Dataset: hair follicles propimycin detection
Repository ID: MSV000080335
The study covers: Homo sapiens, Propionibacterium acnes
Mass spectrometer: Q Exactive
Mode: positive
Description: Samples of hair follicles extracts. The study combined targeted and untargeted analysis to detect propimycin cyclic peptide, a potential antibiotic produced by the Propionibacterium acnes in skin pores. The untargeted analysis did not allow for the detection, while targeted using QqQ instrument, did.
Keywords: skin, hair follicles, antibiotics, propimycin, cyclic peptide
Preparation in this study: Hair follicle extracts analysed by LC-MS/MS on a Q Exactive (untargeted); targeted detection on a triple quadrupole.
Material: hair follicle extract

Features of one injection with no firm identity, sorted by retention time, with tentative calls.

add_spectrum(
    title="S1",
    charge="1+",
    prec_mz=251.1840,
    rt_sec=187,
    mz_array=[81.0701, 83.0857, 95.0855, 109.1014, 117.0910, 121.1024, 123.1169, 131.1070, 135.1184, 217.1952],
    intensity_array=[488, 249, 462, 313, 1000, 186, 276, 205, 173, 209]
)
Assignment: Low-mass fragments fit 131.1070 C7H15O2+, 109.1014 C8H13+, 95.0855 C7H11+, 83.0857 C6H11+, 81.0701 C6H9+.

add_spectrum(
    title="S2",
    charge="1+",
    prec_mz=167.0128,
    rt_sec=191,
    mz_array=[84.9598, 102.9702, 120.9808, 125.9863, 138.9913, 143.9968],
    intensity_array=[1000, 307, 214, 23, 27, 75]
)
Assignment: Likely inorganic or metal-containing ion.

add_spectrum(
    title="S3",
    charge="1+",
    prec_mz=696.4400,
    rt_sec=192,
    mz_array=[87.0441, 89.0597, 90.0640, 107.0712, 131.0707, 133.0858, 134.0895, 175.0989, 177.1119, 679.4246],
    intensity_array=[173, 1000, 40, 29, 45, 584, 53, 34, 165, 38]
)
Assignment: Likely HO-PEG15-OH, OCCOCCOCCOCCOCCOCCOCCOCCOCCOCCOCCOCCOCCOCCOCCO (C30H62O16, [M+NH4]+). Class: Organooxygen compounds.
Peaks:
- 87.0441 C4H7O2+
- 89.0597 C4H9O2+
- 131.0707 C6H11O3+
- 133.0858 C6H13O3+
- 177.1119 C8H17O4+
Ranked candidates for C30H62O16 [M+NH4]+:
- HO-PEG15-OH, OCCOCCOCCOCCOCCOCCOCCOCCOCCOCCOCCOCCOCCOCCOCCO: 89%
- not listed: 11%

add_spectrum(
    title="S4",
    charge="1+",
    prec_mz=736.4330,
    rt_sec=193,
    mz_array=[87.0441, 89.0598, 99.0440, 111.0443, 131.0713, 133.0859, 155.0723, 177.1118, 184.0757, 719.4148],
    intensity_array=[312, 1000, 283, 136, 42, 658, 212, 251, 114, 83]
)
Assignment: Best ion formula, uncertain: C32H66NO17+.
Peaks:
- 87.0441 C4H7O2+
- 89.0598 C4H9O2+
- 99.0440 C5H7O2+
- 111.0443 C6H7O2+
- 133.0859 C6H13O3+
- 155.0723 C11H9N+•
- 177.1118 C8H17O4+
- 184.0757 C12H10NO+

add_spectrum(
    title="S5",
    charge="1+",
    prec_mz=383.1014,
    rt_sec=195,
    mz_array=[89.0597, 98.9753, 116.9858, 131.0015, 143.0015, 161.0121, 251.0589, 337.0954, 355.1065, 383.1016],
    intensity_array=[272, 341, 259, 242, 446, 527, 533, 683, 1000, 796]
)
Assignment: Ranked ion formulas (unconfirmed): C15H19N4O6S+, score 0.43; C17H20ClN2O6+, score 0.11. Precursor loses CO to 355.1065, CH2O2 to 337.0954, C5H8O4 to 251.0589. Low-mass fragments fit 89.0597 C4H9O2+.

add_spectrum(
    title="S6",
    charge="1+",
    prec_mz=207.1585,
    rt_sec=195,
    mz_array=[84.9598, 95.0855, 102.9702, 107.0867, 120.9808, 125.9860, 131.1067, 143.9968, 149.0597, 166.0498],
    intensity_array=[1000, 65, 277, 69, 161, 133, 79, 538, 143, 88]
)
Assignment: Composition C10H23O4+; not identified further. A better scan would help confirm this. Some main peaks are unassigned, so the spectrum may be mixed.

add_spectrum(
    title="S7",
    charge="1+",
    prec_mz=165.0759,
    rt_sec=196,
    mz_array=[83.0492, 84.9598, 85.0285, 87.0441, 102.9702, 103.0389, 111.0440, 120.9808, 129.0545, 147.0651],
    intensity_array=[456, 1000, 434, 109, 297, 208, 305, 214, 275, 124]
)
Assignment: Ion C6H13O5+, likely [M+H]+ of C6H12O5; structure open.
Peaks:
- 83.0492 C5H7O+ (loss of CH6O4)
- 85.0285 C4H5O2+ (loss of C2H8O3)
- 87.0441 C4H7O2+ (loss of C2H6O3)
- 103.0389 C4H7O3+ (loss of C2H6O2)
- 111.0440 C6H7O2+ (loss of 3 H2O)
- 129.0545 C6H9O3+ (loss of 2 H2O)
- 147.0651 C6H11O4+ (loss of H2O)
Ranked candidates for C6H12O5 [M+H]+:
- Rhamnose, CC(O)C(O)C(O)C(O)C=O: 11%
- 2-deoxyglucose, O=CCC(O)C(O)C(O)CO: 8%
- 2,4,5,6-tetrahydroxyhexanal, O=CC(O)CC(O)C(O)CO: 5%
- Arabino-2-deoxyhexose, OCC1OC(O)CC(O)C1O: 3%
- not listed: 73%

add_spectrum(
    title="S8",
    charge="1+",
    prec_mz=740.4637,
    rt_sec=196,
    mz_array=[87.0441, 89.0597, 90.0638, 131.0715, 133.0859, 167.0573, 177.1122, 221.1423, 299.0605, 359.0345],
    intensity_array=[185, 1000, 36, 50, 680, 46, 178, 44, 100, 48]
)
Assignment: Likely HO-PEG16-OH, OCCOCCOCCOCCOCCOCCOCCOCCOCCOCCOCCOCCOCCOCCOCCOCCO (C32H66O17, [M+NH4]+). Class: Organooxygen compounds.
Peaks:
- 87.0441 C4H7O2+
- 89.0597 C4H9O2+
- 133.0859 C6H13O3+
- 177.1122 C8H17O4+
- 299.0605 C9H15O11+
Ranked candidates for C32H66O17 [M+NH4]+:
- HO-PEG16-OH, OCCOCCOCCOCCOCCOCCOCCOCCOCCOCCOCCOCCOCCOCCOCCOCCO: 83%
- not listed: 17%

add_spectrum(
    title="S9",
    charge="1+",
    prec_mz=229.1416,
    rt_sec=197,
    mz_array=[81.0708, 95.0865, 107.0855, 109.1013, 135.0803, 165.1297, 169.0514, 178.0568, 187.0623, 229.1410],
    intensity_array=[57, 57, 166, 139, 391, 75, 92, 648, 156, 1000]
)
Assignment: Low-mass fragments fit 109.1013 C8H13+, 107.0855 C8H11+.

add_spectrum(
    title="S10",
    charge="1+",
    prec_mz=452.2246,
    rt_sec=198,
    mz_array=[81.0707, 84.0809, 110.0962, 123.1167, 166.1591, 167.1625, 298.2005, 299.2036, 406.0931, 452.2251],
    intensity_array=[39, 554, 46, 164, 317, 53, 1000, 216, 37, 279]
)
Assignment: Tentatively COC(=O)CCC(=O)OCCN1C(C)(C)CC(OC(=O)CCC(=O)OC)CC1(C)C (C21H35NO8, [M+Na]+).
Peaks:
- 84.0809 C5H10N+
- 110.0962 C7H12N+
- 166.1591 C11H20N+
- 452.2251 precursor
Ranked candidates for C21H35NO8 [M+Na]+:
- COC(=O)CCC(=O)OCCN1C(C)(C)CC(OC(=O)CCC(=O)OC)CC1(C)C: 52%
- not listed: 48%

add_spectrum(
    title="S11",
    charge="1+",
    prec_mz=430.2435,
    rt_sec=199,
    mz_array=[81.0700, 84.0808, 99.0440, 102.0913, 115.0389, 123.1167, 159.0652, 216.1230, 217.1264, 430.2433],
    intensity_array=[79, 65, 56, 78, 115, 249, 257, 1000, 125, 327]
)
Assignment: Likely COC(=O)CCC(=O)OCCN1C(C)(C)CC(OC(=O)CCC(=O)OC)CC1(C)C (C21H35NO8, [M+H]+). Class: Carboxylic acids and derivatives.
Peaks:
- 81.0700 C6H9+
- 84.0808 C5H10N+ tetrahydropyridinium (piperidine type)
- 99.0440 C5H7O2+
- 102.0913 C5H12NO+
- 115.0389 C5H7O3+
- 159.0652 C7H11O4+
- 216.1230 C10H18NO4+
- 430.2433 precursor
Ranked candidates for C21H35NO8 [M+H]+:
- COC(=O)CCC(=O)OCCN1C(C)(C)CC(OC(=O)CCC(=O)OC)CC1(C)C: 78%
- not listed: 22%

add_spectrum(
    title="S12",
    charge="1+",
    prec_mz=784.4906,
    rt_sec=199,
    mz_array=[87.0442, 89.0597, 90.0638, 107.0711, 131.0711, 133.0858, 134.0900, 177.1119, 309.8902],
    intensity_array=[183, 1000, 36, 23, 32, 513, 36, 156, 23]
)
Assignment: Likely HO-PEG17-OH, OCCOCCOCCOCCOCCOCCOCCOCCOCCOCCOCCOCCOCCOCCOCCOCCOCCO (C34H70O18, [M+NH4]+). Class: Organooxygen compounds.
Peaks:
- 87.0442 C4H7O2+
- 89.0597 C4H9O2+
- 133.0858 C6H13O3+
- 177.1119 C8H17O4+
Ranked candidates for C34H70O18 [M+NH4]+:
- HO-PEG17-OH, OCCOCCOCCOCCOCCOCCOCCOCCOCCOCCOCCOCCOCCOCCOCCOCCOCCO: 87%
- not listed: 13%

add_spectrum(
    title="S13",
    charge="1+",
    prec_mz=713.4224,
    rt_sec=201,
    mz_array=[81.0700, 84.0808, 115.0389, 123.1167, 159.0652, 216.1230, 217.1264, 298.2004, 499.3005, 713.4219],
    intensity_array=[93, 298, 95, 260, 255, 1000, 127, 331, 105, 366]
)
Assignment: Best ion formula, uncertain: C36H61N2O12+.
Peaks:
- 81.0700 C6H9+
- 84.0808 C5H10N+
- 115.0389 C5H7O3+
- 159.0652 C7H11O4+
- 216.1230 C10H18NO4+
- 298.2004 C16H28NO4+
- 499.3005 C25H43N2O8+
- 713.4219 precursor

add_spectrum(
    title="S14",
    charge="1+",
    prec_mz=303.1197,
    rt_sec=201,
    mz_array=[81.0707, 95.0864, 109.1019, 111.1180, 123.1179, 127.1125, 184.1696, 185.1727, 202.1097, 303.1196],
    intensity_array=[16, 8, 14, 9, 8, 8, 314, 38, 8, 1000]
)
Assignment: Composition C15H20NaO5+; not identified further. Another ion of the same compound would help confirm this.

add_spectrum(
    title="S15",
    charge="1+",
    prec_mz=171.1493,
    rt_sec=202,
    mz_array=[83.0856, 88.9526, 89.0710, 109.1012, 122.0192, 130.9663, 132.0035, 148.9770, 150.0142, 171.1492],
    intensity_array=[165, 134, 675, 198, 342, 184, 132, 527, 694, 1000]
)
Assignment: Best ion formula, uncertain: C9H19N2O+. The call may need more than this one scan. Some main peaks are unassigned, so the spectrum may be mixed.

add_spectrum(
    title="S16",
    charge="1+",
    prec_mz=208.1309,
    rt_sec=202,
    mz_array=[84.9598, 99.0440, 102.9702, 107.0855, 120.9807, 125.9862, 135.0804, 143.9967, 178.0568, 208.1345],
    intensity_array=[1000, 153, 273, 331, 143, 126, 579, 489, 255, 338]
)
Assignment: Composition C10H19NNaO2+; not identified further. Another ion of the same compound would help confirm this. Some main peaks are unassigned, so the spectrum may be mixed.

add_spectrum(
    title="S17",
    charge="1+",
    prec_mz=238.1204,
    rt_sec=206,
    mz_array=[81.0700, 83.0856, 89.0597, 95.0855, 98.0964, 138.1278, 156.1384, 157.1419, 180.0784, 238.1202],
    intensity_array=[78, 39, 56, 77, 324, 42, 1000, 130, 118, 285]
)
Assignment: Ranked ion formulas (unconfirmed): C9H21NO4P+, score 0.21. Low-mass fragments fit 98.0964 C6H12N+, 95.0855 C7H11+, 89.0597 C4H9O2+, 81.0700 C6H9+.

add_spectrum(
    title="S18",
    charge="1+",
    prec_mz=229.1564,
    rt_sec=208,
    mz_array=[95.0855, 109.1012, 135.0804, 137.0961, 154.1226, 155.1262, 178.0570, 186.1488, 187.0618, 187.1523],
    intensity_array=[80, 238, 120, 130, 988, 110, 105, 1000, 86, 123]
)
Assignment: Low-mass fragments fit 109.1012 C8H13+, 95.0855 C7H11+.

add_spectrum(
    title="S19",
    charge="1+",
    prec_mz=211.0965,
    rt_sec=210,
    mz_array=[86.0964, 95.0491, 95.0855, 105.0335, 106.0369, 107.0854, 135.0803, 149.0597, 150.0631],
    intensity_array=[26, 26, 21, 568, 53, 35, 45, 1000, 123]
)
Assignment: Likely 2-(2-Hydroxyethoxy)ethyl benzoate, O=C(OCCOCCO)c1ccccc1 (C11H14O4, [M+H]+). Class: Benzene and substituted derivatives.
Peaks:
- 105.0335 C7H5O+ benzoyl
- 135.0803 C9H11O+ (loss of C2H4O3)
- 149.0597 C9H9O2+ (loss of C2H6O2)
Ranked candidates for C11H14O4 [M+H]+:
- 2-(2-Hydroxyethoxy)ethyl benzoate, O=C(OCCOCCO)c1ccccc1: 75%
- not listed: 25%

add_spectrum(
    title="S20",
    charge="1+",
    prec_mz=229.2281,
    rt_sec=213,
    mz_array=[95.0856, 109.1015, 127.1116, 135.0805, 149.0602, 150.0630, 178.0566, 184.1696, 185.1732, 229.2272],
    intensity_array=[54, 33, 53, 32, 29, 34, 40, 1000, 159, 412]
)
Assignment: Likely N-[3-(dimethylamino)propyl]octanamide, CCCCCCCC(=O)NCCCN(C)C (C13H28N2O, [M+H]+). Class: Fatty Acyls.
Peaks:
- 95.0856 C7H11+
- 127.1116 C8H15O+
- 184.1696 C11H22NO+ (loss of C2H7N)
- 229.2272 precursor
Ranked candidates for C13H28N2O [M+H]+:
- N-[3-(dimethylamino)propyl]octanamide, CCCCCCCC(=O)NCCCN(C)C: 77%
- not listed: 23%

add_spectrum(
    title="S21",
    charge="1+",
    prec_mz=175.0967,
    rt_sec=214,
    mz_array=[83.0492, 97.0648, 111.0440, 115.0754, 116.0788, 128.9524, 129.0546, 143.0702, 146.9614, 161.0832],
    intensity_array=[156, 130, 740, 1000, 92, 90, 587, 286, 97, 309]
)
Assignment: Likely Dimethyl adipate, COC(=O)CCCCC(=O)OC (C8H14O4, [M+H]+). Class: Fatty Acyls.
Peaks:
- 83.0492 C5H7O+ (loss of C3H8O3)
- 97.0648 C6H9O+ (loss of C2H6O3)
- 111.0440 C6H7O2+ (loss of C2H8O2)
- 115.0754 C6H11O2+ (loss of C2H4O2)
- 129.0546 C6H9O3+ (loss of C2H6O)
- 143.0702 C7H11O3+ (loss of CH4O)
Ranked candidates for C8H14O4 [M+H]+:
- Dimethyl adipate, COC(=O)CCCCC(=O)OC: 76%
- not listed: 24%

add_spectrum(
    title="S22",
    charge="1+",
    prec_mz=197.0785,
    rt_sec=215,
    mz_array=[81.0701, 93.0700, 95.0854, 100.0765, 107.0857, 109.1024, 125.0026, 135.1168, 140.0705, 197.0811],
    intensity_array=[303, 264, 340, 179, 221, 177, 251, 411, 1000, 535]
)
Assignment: Low-mass fragments fit 95.0854 C7H11+, 81.0701 C6H9+.

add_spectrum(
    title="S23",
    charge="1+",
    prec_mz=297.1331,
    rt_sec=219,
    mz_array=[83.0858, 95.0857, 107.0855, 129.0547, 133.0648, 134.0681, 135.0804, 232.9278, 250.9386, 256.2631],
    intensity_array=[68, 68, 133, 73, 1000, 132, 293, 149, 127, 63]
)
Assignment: Best ion formula, uncertain: C15H21O6+.
Peaks:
- 83.0858 C6H11+
- 95.0857 C7H11+
- 107.0855 C8H11+
- 129.0547 C6H9O3+
- 133.0648 C9H9O+
- 135.0804 C9H11O+

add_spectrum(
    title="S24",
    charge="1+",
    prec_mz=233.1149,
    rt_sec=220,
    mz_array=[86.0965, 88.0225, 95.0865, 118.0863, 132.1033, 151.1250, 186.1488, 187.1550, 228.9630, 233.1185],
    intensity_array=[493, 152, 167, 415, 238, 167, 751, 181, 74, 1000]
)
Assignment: Low-mass fragments fit 118.0863 C5H12NO2+, 86.0965 C5H12N+.

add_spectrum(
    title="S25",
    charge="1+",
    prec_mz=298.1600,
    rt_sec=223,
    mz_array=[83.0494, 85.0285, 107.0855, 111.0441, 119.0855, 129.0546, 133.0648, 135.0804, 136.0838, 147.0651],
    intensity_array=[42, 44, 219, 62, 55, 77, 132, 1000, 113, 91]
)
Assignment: Low-mass fragments fit 119.0855 C9H11+, 107.0855 C8H11+.

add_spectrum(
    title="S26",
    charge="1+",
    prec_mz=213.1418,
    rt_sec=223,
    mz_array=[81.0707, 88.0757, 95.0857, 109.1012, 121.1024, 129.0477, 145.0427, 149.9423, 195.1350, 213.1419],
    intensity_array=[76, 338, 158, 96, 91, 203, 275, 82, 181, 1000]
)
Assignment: Low-mass fragments fit 109.1012 C8H13+, 95.0857 C7H11+, 81.0707 C6H9+.

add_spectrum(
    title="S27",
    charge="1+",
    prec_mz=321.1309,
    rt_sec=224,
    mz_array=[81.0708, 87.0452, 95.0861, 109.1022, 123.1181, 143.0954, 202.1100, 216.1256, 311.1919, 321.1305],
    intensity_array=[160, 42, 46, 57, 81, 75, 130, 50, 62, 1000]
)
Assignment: Best ion formula, uncertain: C15H22NaO6+. Another ion of the same compound would help confirm this.

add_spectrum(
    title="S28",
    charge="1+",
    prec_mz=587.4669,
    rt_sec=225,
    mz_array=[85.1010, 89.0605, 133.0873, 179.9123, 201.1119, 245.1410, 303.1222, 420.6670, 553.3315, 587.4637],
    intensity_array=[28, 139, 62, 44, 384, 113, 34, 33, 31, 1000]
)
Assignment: Best ion formula, uncertain: C35H64NaO5+.
Peaks:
- 85.1010 C6H13+
- 201.1119 C10H17O4+
- 587.4637 precursor

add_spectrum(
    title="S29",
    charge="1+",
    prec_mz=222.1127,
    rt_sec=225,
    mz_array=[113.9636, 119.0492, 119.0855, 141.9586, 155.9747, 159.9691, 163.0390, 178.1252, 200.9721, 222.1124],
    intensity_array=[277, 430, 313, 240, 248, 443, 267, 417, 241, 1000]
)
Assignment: Best ion formula, uncertain: C12H16NO3+.

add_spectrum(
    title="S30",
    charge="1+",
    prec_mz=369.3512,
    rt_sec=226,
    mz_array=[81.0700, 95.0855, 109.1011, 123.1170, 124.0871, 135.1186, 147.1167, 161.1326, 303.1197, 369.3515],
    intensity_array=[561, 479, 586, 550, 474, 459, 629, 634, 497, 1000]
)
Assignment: Low-mass fragments fit 161.1326 C12H17+, 147.1167 C11H15+, 109.1011 C8H13+, 95.0855 C7H11+, 81.0700 C6H9+.

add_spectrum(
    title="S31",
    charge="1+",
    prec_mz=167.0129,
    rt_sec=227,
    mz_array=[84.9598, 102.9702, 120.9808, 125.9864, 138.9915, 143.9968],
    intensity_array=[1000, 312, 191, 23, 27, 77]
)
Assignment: Likely inorganic or metal-containing ion.

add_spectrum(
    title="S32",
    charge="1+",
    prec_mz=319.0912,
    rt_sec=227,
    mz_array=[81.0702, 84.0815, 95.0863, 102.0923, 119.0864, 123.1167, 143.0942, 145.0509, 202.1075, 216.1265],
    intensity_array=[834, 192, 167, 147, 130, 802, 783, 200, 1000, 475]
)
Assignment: Low-mass fragments fit 119.0864 C9H11+, 95.0863 C7H11+, 84.0815 C5H10N+, 81.0702 C6H9+.

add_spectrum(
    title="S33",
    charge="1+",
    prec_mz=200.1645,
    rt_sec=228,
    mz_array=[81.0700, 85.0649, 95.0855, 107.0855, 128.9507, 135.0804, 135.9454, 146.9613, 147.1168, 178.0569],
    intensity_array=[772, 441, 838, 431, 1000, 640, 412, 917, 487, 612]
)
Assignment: Composition C11H22NO2+; not identified further. Some main peaks are unassigned, so the spectrum may be mixed.

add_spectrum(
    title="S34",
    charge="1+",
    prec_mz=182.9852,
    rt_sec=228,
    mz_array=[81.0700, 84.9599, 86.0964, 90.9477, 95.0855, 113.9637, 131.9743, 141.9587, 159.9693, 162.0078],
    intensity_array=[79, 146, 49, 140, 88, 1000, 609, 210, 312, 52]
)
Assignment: Likely inorganic or metal-containing ion.
